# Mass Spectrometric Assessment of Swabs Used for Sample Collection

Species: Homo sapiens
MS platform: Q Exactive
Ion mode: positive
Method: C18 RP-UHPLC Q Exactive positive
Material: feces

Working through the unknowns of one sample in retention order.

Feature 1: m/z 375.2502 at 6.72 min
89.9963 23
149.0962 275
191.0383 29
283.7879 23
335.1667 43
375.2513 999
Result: Ion C21H36NaO4+, likely [M+Na]+ of C21H36O4; structure open. This ion alone may not settle the call.
Peak formulas, by exact mass: 149.0962 C10H13O+; 375.2513 C21H36NaO4+ precursor

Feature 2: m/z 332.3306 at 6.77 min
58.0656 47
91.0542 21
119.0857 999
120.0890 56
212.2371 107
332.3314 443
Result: Likely dodecyl-[(4-ethylphenyl)methyl]-dimethylazanium, CCCCCCCCCCCC[N+](C)(C)Cc1ccc(CC)cc1 or a close isomer (C23H42N, [M]+). Class: Benzene and substituted derivatives.
Peak formulas, by exact mass: 58.0656 C3H8N+; 119.0857 C9H11+; 212.2371 C14H30N+; 332.3314 C23H42N+ precursor
Possible structures for C23H42N [M]+ (probability): dodecyl-[(4-ethylphenyl)methyl]-dimethylazanium, CCCCCCCCCCCC[N+](C)(C)Cc1ccc(CC)cc1 0.72; other 0.28

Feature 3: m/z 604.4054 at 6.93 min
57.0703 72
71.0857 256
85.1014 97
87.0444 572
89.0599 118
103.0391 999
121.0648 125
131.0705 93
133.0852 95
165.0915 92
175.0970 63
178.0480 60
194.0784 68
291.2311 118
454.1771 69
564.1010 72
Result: Tentatively CCCCCCCCCc1ccc(OCCOCCOCCOCCOCCOCCOCCOCC(=O)O)cc1 or a related isomer (C31H54O10, [M+NH4]+). Class: Phenol ethers.
Peak formulas, by exact mass: 57.0703 C4H9+; 71.0857 C5H11+; 85.1014 C6H13+; 87.0444 C4H7O2+; 89.0599 C4H9O2+; 103.0391 C4H7O3+; 121.0648 C8H9O+; 131.0705 C6H11O3+; 133.0852 C6H13O3+; 165.0915 C10H13O2+; 175.0970 C8H15O4+; 291.2311 C19H31O2+
Possible structures for C31H54O10 [M+NH4]+ (probability): CCCCCCCCCc1ccc(OCCOCCOCCOCCOCCOCCOCCOCC(=O)O)cc1 0.39; CCC(C)CCC(CC)c1ccc(OCCOCCOCCOCCOCCOCCOCCOCC(=O)O)cc1 0.05; CCCCCCC(C)(C)c1ccc(OCCOCCOCCOCCOCCOCCOCCOCC(=O)O)cc1 (in silico) 0.03; other 0.53

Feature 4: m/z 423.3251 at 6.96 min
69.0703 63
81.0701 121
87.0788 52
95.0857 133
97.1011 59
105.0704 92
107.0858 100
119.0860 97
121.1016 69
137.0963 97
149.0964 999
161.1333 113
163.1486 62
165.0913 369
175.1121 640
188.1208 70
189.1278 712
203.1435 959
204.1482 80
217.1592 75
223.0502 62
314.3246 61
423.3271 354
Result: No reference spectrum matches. Tentative formulas, best first: C29H43O2+ (91% of fragment height). If C29H43O2+: assigned ions: 217.1592 C15H21O+, 203.1435 C14H19O+, 189.1278 C13H17O+, 175.1121 C12H15O+, 165.0913 C10H13O2+, 163.1486 C12H19+, 161.1333 C12H17+, 149.0964 C10H13O+, 137.0963 C9H13O+, 121.1016 C9H13+, 119.0860 C9H11+, 107.0858 C8H11+, 105.0704 C8H9+, 97.1011 C7H13+, 95.0857 C7H11+, 81.0701 C6H9+, 69.0703 C5H9+.

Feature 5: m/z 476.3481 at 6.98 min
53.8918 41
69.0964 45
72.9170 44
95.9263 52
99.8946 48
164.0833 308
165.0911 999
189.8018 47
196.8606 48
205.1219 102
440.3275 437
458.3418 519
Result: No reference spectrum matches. Tentative formulas, best first: C25H51NO5P+ (68% of fragment height). Neutral losses: 2 H2O to 440.3275.

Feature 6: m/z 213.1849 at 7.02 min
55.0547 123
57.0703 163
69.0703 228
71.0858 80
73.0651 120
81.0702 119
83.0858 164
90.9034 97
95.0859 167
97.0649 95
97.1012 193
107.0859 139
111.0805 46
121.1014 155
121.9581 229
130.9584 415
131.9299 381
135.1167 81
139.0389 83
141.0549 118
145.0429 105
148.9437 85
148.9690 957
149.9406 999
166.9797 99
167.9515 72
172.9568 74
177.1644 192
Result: Ion formula C13H25O2+; adduct and structure open. A better scan would help confirm this. Much of the strong signal is not assigned to this ion.

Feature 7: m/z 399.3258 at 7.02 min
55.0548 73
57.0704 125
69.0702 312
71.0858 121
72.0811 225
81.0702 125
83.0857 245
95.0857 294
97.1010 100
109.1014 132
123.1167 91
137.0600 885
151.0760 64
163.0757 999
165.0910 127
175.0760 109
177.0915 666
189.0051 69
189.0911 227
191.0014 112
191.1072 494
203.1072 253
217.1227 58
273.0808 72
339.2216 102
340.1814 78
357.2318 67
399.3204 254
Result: Ion C27H43O2+, likely [M+H]+ of C27H42O2; structure open.
Peak formulas, by exact mass: 55.0548 C4H7+; 57.0704 C4H9+; 69.0702 C5H9+; 71.0858 C5H11+; 81.0702 C6H9+; 83.0857 C6H11+; 95.0857 C7H11+; 97.1010 C7H13+; 109.1014 C8H13+; 123.1167 C9H15+; 137.0600 C8H9O2+; 151.0760 C9H11O2+; 163.0757 C10H11O2+; 165.0910 C10H13O2+; 175.0760 C11H11O2+; 177.0915 C11H13O2+; 189.0911 C12H13O2+; 191.1072 C12H15O2+; 203.1072 C13H15O2+; 217.1227 C14H17O2+
Possible structures for C27H42O2 [M+H]+ (probability): CC(C)=CCCC(C)=CCCC(C)CCCC1(C)CCc2cc(O)cc(C)c2O1 0.30; other 0.70

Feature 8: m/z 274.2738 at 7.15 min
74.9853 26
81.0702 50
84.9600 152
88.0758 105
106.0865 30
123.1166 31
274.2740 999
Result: Ion formula C16H36NO2+; adduct and structure open. Class: Fatty Acyls.
Peak formulas, by exact mass: 81.0702 C6H9+; 123.1166 C9H15+; 274.2740 C16H36NO2+ precursor

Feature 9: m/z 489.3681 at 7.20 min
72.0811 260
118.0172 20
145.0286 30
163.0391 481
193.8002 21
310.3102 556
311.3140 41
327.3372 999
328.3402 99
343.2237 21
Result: Best ion formula, uncertain: C29H49N2O4+.
Peak formulas, by exact mass: 72.0811 C4H10N+; 163.0391 C9H7O3+; 310.3102 C20H40NO+; 327.3372 C20H43N2O+

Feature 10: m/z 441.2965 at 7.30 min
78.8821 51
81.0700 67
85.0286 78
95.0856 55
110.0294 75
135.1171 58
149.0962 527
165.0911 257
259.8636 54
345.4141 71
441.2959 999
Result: Best ion formula, uncertain: C26H42NaO4+.
Peak formulas, by exact mass: 81.0700 C6H9+; 85.0286 C4H5O2+; 95.0856 C7H11+; 135.1171 C10H15+; 149.0962 C10H13O+; 165.0911 C10H13O2+; 441.2959 C26H42NaO4+ precursor
Possible structures for C26H42O4 [M+Na]+ (probability): CCC1C(=O)C2C3CCC(C(C)CCC(=O)O)C3(C)CCC2C2(C)CCC(O)CC12 0.05; 11'-Carboxy-alpha-chromanol, Cc1c(C)c2c(c(C)c1O)CCC(C)(CCCC(C)CCCC(C)CCC(=O)O)O2 0.04; CCC1C(O)C2C3CCC(C(C)CCC(=O)O)C3(C)CC(=O)C2C2(C)CCCCC12 0.03; other 0.88

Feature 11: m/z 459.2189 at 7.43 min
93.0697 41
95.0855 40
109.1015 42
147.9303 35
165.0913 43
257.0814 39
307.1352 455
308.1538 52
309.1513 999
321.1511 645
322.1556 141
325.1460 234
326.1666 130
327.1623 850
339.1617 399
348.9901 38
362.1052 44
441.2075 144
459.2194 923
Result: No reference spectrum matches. Tentative formulas, best first: C26H35O5S+ (89% of fragment height). If C26H35O5S+: fragments: 441.2075 C26H33O4S+, 339.1617 C18H27O4S+, 327.1623 C17H27O4S+, 325.1460 C17H25O4S+, 321.1511 C18H25O3S+, 309.1513 C17H25O3S+, 307.1352 C17H23O3S+, 165.0913 C10H13O2+, 109.1015 C8H13+, 95.0855 C7H11+, 93.0697 C7H9+. Neutral losses: H2O to 441.2075.

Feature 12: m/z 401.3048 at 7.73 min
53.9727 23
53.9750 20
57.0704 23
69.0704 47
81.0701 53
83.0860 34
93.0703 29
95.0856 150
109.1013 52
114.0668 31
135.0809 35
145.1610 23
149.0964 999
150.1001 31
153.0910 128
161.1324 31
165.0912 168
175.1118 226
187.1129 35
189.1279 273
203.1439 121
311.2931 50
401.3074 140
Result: Ion C26H41O3+, likely [M+H]+ of C26H40O3; structure open.
Peak formulas, by exact mass: 69.0704 C5H9+; 81.0701 C6H9+; 95.0856 C7H11+; 109.1013 C8H13+; 149.0964 C10H13O+; 153.0910 C9H13O2+; 165.0912 C10H13O2+; 175.1118 C12H15O+; 189.1279 C13H17O+; 203.1439 C14H19O+; 401.3074 C26H41O3+ precursor

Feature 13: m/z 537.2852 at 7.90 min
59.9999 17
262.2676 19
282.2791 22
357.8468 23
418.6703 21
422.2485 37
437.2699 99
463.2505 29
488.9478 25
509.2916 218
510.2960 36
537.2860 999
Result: Best ion formula, uncertain: C33H37N4O3+. Class: Tetrapyrroles and derivatives.
Peak formulas, by exact mass: 422.2485 C30H32NO+; 437.2699 C29H33N4+; 463.2505 C30H31N4O+ (C3H6O2 lost); 509.2916 C32H37N4O2+ (CO lost); 537.2860 C33H37N4O3+ precursor
Possible structures for C33H36N4O3 [M+H]+ (probability): C=Cc1c(C)c2[nH]c1=CC1=NC(=Cc3[nH]c4c(c3C)C(=O)OC(=O)C4C3N=C(C=2)C(C)C3CCC)C(CC)=C1C 0.13; C=Cc1c(C)c2cc3nc(c(C)c4nc(cc5[nH]c(cc1[nH]2)c(C)c5CC)C(C)=C4)C(CCC(=O)OC=O)C3C 0.10; C=Cc1c2[nH]c(c1C)C=C1NC(=C3CC(=O)OC(=O)c4c3[nH]c(c4C)C=c3[nH]c(c(C)c3CC)=C2)C(CC)C1C 0.04; other 0.73

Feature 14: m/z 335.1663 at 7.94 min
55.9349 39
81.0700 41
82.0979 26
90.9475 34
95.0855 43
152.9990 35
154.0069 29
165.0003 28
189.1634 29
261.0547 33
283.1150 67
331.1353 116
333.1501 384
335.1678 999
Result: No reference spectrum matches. No formula scored well. By mass alone: 95.0855 C7H11+, 81.0700 C6H9+.

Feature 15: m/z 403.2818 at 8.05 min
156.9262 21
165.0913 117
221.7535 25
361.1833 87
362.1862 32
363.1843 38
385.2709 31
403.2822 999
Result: Ion formula C23H40NaO4+; adduct and structure open. This ion alone may not settle the call.

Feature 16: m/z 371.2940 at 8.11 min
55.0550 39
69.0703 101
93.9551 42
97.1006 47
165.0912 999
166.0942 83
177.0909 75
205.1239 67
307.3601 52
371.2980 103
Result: Best ion formula, uncertain: C25H39O2+.
Peak formulas, by exact mass: 69.0703 C5H9+; 97.1006 C7H13+; 165.0912 C10H13O2+; 177.0909 C11H13O2+; 371.2980 C25H39O2+ precursor

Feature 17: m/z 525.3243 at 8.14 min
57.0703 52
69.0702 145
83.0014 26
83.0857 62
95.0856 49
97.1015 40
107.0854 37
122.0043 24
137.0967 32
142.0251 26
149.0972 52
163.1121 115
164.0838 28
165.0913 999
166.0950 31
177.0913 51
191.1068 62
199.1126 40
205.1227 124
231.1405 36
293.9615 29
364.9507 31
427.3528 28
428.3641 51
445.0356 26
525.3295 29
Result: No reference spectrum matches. Tentative formulas, best first: C29H49O6S+ (90% of fragment height). If C29H49O6S+: fragments: 205.1227 C13H17O2+, 199.1126 C14H15O+, 191.1068 C12H15O2+, 177.0913 C11H13O2+, 165.0913 C10H13O2+, 163.1121 C11H15O+, 149.0972 C10H13O+, 95.0856 C7H11+, 83.0857 C6H11+, 69.0702 C5H9+, 57.0703 C4H9+.

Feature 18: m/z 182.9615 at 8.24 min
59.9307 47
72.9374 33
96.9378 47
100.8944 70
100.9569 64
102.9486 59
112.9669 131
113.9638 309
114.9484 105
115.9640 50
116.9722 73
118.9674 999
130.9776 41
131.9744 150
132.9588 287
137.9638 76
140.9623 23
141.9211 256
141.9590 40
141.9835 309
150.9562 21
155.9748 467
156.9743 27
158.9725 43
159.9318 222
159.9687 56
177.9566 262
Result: Reads as inorganic or metal-containing ion.

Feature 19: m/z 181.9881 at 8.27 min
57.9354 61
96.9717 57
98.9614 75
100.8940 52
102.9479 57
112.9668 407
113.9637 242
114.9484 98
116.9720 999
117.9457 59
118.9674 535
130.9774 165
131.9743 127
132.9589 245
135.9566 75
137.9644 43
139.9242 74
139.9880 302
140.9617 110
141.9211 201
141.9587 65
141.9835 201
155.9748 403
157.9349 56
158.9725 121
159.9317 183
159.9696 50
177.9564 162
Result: Reads as inorganic or metal-containing ion.

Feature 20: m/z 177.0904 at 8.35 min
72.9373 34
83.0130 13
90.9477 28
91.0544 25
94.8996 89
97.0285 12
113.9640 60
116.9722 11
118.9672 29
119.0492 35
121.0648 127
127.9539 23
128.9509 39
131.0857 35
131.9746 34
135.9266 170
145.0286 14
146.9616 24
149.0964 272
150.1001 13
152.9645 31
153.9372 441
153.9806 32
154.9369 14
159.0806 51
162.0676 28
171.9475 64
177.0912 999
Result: Best ion formula, uncertain: C11H13O2+.

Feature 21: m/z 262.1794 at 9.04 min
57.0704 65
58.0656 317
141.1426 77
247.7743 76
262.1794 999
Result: Best ion formula, uncertain: C16H24NO2+.
Peak formulas, by exact mass: 57.0704 C4H9+; 58.0656 C3H8N+; 262.1794 C16H24NO2+ precursor
Possible structures for C16H25NO3 [M+H-H2O]+ (probability): Axomadol, COc1cccc(C2(O)CC(O)CCC2CN(C)C)c1 0.30; other 0.70
